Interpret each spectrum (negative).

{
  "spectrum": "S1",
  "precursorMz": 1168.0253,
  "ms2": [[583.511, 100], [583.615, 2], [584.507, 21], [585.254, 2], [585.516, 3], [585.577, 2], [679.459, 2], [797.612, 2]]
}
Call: Composition C78H135O6-; not identified further. Another ion of the same compound would help confirm this. Some main peaks are unassigned, so the spectrum may be mixed. It comes off at 418 s. Energy setting: 20.

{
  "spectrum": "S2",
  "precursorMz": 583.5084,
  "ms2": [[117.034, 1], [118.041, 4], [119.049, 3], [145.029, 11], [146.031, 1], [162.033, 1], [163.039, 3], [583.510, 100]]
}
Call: [M-H]- of C39H68O3; probably triacontyl 3-(4-hydroxyphenyl)prop-2-enoate, CCCCCCCCCCCCCCCCCCCCCCCCCCCCCCOC(=O)C=Cc1ccc(O)cc1 or a near isomer. Class: Cinnamic acids and derivatives. (p = 0.72). It comes off at 419 s. Energy setting: 20.
Candidates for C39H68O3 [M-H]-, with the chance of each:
triacontyl 3-(4-hydroxyphenyl)prop-2-enoate, CCCCCCCCCCCCCCCCCCCCCCCCCCCCCCOC(=O)C=Cc1ccc(O)cc1: 0.72
none of these: 0.28
Fragment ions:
117.034 = C8H5O-
119.049 = C8H7O-
145.029 = C9H5O2-
163.039 = C9H7O3-
583.510 = C39H67O3- (precursor)

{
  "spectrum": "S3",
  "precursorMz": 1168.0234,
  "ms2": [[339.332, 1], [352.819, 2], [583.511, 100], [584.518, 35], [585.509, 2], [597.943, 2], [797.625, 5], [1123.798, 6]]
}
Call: Composition C78H135O6-; not identified further. Another ion of the same compound would help confirm this. Some main peaks are unassigned, so the spectrum may be mixed. It comes off at 418 s. Energy setting: 20.

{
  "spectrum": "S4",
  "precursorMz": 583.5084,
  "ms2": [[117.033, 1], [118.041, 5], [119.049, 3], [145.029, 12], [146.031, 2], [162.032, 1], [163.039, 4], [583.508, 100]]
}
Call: [M-H]- of C39H68O3; probably triacontyl 3-(4-hydroxyphenyl)prop-2-enoate, CCCCCCCCCCCCCCCCCCCCCCCCCCCCCCOC(=O)C=Cc1ccc(O)cc1 or a near isomer. Class: Cinnamic acids and derivatives. (p = 0.72). It comes off at 418 s. Energy setting: 20.
Candidates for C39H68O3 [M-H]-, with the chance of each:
triacontyl 3-(4-hydroxyphenyl)prop-2-enoate, CCCCCCCCCCCCCCCCCCCCCCCCCCCCCCOC(=O)C=Cc1ccc(O)cc1: 0.72
none of these: 0.28
Fragment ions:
117.033 = C8H5O-
119.049 = C8H7O-
145.029 = C9H5O2-
163.039 = C9H7O3-
583.508 = C39H67O3- (precursor)

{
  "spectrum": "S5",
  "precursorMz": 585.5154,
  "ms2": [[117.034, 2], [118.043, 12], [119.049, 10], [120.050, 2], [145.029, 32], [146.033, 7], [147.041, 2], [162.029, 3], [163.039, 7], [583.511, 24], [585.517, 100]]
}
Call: Tentatively triacontyl 3-(4-hydroxyphenyl)prop-2-enoate, CCCCCCCCCCCCCCCCCCCCCCCCCCCCCCOC(=O)C=Cc1ccc(O)cc1 or a related isomer (C39H68O3, [M-H]-). Class: Cinnamic acids and derivatives. The selected precursor is its M+2 isotope peak. (p = 0.64). It comes off at 418 s. Energy setting: 20.

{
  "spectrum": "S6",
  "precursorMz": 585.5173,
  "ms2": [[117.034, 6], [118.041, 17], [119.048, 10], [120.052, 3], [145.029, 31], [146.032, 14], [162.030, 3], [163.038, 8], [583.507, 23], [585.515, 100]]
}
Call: Tentatively triacontyl 3-(4-hydroxyphenyl)prop-2-enoate, CCCCCCCCCCCCCCCCCCCCCCCCCCCCCCOC(=O)C=Cc1ccc(O)cc1 or a related isomer (C39H68O3, [M-H]-). Class: Cinnamic acids and derivatives. The selected precursor is its M+2 isotope peak. (p = 0.59). It comes off at 417 s. Energy setting: 20.

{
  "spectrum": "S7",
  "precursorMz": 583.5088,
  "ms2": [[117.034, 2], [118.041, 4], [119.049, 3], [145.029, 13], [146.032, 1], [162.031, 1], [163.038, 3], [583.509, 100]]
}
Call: [M-H]- of C39H68O3; probably triacontyl 3-(4-hydroxyphenyl)prop-2-enoate, CCCCCCCCCCCCCCCCCCCCCCCCCCCCCCOC(=O)C=Cc1ccc(O)cc1 or a near isomer. Class: Cinnamic acids and derivatives. (p = 0.72). It comes off at 417 s. Energy setting: 20.
Candidates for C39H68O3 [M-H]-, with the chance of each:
triacontyl 3-(4-hydroxyphenyl)prop-2-enoate, CCCCCCCCCCCCCCCCCCCCCCCCCCCCCCOC(=O)C=Cc1ccc(O)cc1: 0.72
none of these: 0.28
Fragment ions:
117.034 = C8H5O-
119.049 = C8H7O-
145.029 = C9H5O2-
163.038 = C9H7O3-
583.509 = C39H67O3- (precursor)

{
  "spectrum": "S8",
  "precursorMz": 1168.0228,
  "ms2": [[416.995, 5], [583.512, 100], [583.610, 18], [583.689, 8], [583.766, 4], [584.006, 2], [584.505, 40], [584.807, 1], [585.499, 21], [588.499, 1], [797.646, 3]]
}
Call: Composition C78H135O6-; not identified further. Another ion of the same compound would help confirm this. Some main peaks are unassigned, so the spectrum may be mixed. It comes off at 416 s. Energy setting: 20.

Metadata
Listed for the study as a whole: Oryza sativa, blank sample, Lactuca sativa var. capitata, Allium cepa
Acquired on: Waters Xevo G2 Q-Tof
Sample: tissue: leaf, stem; organism: Lindera praecox
Title: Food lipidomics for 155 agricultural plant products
